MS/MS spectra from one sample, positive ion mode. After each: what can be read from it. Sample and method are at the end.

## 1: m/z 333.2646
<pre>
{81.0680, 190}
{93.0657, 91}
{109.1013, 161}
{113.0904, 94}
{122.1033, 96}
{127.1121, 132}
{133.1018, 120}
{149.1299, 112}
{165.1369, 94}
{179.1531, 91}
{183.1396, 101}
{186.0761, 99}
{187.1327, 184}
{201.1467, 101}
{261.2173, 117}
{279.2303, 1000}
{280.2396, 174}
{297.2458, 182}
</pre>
Tentative composition C18H37O5+. Estimated probability 0.57. RT 294 s.
Fragment ions: 109.1013 = C8H13+ | 127.1121 = C8H15O+ | 133.1018 = C10H13+ | 187.1327 = C10H19O3+ (C8H18O2 lost) | 279.2303 = C18H31O2+ (3 H2O lost)

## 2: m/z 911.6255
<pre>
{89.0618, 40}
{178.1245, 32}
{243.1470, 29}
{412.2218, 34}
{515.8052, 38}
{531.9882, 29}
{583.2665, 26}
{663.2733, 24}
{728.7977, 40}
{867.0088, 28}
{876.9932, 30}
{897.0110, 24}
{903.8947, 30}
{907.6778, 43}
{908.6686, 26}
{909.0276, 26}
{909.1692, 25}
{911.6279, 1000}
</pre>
Tentative composition C45H92NaO16+. Another ion of the same compound would help confirm this. RT 383 s.

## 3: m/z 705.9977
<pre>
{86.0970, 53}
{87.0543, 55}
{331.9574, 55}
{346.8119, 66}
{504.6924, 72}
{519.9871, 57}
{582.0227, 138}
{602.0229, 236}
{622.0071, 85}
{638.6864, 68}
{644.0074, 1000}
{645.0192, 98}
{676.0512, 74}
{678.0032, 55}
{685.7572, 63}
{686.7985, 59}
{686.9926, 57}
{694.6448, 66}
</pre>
By mass alone: 87.0543 C3H7N2O+, 86.0970 C5H12N+. Formula: undetermined. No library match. RT 110 s.

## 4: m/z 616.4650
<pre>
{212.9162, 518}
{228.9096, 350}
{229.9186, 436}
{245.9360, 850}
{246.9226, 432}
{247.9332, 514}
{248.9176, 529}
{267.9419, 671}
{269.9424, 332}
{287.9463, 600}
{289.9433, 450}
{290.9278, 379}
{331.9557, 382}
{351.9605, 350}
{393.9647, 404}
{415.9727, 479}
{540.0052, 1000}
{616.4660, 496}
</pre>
Tentative composition C30H66NO11+. A better scan would help confirm this. Much of the strong signal is not assigned to this ion. RT 308 s.

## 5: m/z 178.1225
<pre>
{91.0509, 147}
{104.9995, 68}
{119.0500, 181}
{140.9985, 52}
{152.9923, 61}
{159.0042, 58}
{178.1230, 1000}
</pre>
The ion is C11H16NO+. RT 301 s.

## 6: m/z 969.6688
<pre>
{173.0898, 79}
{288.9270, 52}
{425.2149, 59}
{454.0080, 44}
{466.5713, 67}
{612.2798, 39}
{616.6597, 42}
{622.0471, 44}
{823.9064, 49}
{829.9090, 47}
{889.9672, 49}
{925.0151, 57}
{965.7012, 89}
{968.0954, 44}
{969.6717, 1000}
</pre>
Tentative composition C48H98NaO17+. Another ion of the same compound would help confirm this. RT 398 s.

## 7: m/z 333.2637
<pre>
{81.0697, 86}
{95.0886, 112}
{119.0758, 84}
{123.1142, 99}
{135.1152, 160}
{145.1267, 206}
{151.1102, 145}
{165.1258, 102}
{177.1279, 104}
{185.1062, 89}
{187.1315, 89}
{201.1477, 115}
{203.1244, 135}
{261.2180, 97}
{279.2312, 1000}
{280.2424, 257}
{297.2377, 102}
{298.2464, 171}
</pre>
Ion C18H37O5+, likely [M+H]+ of C18H36O5; structure open. RT 296 s.

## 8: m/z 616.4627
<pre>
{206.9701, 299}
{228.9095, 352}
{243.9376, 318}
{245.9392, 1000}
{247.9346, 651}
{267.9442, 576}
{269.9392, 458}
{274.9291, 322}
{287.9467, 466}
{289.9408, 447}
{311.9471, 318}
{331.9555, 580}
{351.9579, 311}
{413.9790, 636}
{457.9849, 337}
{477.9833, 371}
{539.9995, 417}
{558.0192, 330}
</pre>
Tentative composition C30H66NO11+. A better scan would help confirm this. Much of the strong signal is not assigned to this ion. RT 306 s.

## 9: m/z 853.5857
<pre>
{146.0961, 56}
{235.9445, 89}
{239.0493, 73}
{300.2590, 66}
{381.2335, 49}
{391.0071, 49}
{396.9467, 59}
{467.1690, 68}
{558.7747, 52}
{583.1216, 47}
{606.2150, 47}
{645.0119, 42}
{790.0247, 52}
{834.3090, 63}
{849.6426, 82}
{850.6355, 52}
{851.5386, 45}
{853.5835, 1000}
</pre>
Tentative composition C42H86NaO15+. Another ion of the same compound would help confirm this. RT 368 s.

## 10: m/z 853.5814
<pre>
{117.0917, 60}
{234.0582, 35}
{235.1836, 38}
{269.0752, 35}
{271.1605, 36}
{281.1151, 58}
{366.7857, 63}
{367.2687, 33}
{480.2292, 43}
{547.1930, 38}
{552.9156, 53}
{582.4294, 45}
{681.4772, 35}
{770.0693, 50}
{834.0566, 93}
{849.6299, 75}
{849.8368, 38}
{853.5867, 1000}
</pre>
Tentative composition C42H86NaO15+. Another ion of the same compound would help confirm this. RT 368 s.

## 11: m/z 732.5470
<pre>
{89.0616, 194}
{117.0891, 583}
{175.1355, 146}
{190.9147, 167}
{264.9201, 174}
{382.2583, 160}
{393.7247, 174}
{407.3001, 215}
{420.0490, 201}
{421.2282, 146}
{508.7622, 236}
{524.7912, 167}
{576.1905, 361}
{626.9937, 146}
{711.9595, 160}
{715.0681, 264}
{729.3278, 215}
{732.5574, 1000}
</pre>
Tentative composition C36H78NO13+. A better scan would help confirm this. Much of the strong signal is not assigned to this ion. RT 339 s.

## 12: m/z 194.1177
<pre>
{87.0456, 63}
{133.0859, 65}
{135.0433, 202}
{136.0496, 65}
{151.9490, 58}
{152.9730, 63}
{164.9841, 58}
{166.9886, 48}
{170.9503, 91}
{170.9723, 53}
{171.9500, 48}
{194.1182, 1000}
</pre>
Tentative composition C11H16NO2+. RT 120 s.

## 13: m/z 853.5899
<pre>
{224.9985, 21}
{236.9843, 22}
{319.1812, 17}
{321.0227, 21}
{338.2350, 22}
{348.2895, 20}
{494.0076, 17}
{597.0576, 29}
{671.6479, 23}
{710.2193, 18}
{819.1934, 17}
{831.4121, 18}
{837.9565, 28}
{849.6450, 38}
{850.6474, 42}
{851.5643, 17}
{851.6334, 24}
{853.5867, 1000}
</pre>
Tentative composition C42H86NaO15+. Another ion of the same compound would help confirm this. RT 369 s.

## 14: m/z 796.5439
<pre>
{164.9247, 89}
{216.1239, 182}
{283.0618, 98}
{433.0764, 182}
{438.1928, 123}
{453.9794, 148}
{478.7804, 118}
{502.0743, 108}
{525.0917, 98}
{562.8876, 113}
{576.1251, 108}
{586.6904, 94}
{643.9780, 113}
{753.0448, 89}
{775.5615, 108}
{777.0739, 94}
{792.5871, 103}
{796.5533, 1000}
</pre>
Tentative composition C42H80NNaO9P+. Another ion of the same compound would help confirm this. RT 353 s.

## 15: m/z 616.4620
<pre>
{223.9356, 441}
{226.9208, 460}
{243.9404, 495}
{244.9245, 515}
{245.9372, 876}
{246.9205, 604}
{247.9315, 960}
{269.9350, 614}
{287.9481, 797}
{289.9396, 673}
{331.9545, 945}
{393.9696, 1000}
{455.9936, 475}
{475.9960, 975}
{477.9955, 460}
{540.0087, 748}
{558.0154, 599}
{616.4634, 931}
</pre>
Tentative composition C30H66NO11+. A better scan would help confirm this. Much of the strong signal is not assigned to this ion. RT 309 s.

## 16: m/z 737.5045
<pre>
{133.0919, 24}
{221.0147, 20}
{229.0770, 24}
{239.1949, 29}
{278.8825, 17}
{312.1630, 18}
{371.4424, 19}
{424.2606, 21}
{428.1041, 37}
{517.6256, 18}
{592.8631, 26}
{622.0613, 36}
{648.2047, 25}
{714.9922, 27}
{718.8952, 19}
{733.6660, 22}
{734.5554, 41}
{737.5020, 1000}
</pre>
Tentative composition C36H74NaO13+. Another ion of the same compound would help confirm this. RT 339 s.

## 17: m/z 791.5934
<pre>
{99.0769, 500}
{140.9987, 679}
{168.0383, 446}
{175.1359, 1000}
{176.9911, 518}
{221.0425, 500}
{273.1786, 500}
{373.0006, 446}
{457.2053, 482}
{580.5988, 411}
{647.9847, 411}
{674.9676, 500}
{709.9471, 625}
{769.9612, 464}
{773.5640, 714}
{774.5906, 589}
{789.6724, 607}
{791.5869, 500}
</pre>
Tentative composition C42H84N2O9P+. A better scan would help confirm this. RT 355 s.

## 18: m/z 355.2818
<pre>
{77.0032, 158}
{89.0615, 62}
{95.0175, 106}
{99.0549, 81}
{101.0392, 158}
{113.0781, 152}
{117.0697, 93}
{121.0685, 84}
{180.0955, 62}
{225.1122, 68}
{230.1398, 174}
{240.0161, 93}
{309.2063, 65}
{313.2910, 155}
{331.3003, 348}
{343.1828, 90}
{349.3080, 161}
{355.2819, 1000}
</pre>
Tentative composition C21H39O4+. A better scan would help confirm this. RT 406 s.

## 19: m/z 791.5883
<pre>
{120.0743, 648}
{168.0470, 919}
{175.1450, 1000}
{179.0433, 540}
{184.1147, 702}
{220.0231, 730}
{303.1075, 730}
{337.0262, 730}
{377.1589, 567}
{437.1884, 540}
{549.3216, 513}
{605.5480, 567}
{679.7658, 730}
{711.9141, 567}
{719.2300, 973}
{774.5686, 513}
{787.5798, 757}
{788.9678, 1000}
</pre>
Tentative composition C42H84N2O9P+. A better scan would help confirm this. RT 356 s.

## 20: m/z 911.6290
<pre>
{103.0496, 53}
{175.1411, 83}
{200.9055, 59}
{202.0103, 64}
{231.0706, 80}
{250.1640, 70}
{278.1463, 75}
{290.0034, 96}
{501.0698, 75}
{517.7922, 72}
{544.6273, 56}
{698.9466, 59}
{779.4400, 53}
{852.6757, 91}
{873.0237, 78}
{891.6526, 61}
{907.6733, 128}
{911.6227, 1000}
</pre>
Tentative composition C45H92NaO16+. Another ion of the same compound would help confirm this. RT 382 s.

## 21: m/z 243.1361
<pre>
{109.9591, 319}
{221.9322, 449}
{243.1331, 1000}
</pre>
Tentative composition C14H20NaO2+. A better scan would help confirm this. RT 347 s.

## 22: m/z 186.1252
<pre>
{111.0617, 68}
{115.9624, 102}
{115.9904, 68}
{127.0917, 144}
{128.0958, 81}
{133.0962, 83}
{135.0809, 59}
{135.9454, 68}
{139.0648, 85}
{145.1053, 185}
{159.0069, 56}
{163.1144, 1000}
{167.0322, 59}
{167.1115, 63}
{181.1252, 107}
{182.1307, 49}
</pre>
Formula: undetermined. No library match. RT 246 s.

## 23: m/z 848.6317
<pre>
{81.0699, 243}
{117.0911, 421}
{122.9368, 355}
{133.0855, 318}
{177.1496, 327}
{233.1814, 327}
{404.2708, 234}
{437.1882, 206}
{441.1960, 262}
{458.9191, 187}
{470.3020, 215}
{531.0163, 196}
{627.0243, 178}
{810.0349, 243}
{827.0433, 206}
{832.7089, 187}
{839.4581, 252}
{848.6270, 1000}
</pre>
Tentative composition C42H90NO15+. A better scan would help confirm this. RT 370 s.

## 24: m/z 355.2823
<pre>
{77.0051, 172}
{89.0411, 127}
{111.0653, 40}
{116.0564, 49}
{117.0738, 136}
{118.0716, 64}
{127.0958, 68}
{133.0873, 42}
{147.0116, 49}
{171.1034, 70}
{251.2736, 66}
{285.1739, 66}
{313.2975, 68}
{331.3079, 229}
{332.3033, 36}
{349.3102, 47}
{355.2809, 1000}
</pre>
Tentative composition C21H39O4+. A better scan would help confirm this. RT 409 s.

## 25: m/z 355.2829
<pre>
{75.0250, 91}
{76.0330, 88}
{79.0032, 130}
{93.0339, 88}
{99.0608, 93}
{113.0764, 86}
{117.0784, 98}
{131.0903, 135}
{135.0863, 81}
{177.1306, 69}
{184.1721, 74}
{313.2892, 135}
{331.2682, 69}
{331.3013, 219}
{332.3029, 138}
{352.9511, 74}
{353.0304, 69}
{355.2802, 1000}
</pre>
By mass alone: 93.0339 C6H5O+. Formula: undetermined. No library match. RT 413 s.

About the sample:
Mass spectrometer: maXis
Study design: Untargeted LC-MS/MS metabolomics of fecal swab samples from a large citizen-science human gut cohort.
Run type: blank
Data set: AmericanGut3K dataset
Accession: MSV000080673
